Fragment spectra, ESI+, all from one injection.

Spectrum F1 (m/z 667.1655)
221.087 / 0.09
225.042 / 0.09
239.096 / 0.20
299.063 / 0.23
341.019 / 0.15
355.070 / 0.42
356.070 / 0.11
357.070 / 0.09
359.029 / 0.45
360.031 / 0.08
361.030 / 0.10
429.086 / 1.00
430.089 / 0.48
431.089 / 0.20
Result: Reads as siloxane background ion. It comes off at 507 s.

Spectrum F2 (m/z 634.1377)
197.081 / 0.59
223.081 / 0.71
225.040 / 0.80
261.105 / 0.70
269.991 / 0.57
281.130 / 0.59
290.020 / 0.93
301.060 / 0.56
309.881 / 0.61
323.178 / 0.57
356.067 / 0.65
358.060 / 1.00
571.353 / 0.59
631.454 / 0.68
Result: Best ion formula, uncertain: C27H30NaO16+. The selected precursor is its M+1 isotope peak. It comes off at 484 s.

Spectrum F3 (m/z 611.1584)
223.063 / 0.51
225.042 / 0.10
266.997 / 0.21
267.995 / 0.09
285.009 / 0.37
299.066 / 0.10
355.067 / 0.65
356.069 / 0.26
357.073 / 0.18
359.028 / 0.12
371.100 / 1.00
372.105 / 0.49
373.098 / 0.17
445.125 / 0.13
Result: Best ion formula, uncertain: C27H31O16+. This ion alone may not settle the call. It comes off at 482 s.
Peak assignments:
  223.063 = C11H11O5+
  266.997 = C7H7O11+
  285.009 = C7H9O12+
  355.067 = C15H15O10+
  359.028 = C13H11O12+
  371.100 = C16H19O10+
  373.098 = C12H21O13+
  445.125 = C26H21O7+

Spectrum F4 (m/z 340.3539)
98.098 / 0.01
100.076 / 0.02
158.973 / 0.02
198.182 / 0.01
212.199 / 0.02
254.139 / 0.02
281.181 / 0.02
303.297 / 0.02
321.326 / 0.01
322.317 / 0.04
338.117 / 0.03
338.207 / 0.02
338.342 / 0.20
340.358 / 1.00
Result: By mass alone: 98.098 C6H12N+. Tentative formulas, best first: C22H46NO+ (score 0.17, explains 28%). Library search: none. It comes off at 528 s.

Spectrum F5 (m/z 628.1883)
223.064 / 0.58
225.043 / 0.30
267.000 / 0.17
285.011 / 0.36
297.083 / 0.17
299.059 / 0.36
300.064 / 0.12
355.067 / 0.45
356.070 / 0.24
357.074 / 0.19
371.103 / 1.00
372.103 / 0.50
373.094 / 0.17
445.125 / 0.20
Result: No confident formula. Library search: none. It comes off at 483 s.

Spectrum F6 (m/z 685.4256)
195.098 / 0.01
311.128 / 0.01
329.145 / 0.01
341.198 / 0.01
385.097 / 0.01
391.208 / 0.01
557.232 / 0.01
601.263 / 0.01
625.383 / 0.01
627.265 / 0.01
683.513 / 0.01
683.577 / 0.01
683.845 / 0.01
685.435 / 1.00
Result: Best ion formula, uncertain: C42H63NaO4P+. This ion alone may not settle the call. It comes off at 586 s.

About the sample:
Instrument: maXis
Preparation in this study: Mouse samples and SA113 culture extracts (EtOAc/CHCl3 or MeOH) analysed by LC-MS on a maXis qTOF instrument.
Study design: Mice with atopic dermatitis model samples grouped G1 to G4 were analysed by LC-MS, alongside cultures of Staphylococcus aureus SA113 extracted with different solvents. Blanks and a standard mix were run for quality control.
Sample: material: standard mix of six compounds; run type: standard
Data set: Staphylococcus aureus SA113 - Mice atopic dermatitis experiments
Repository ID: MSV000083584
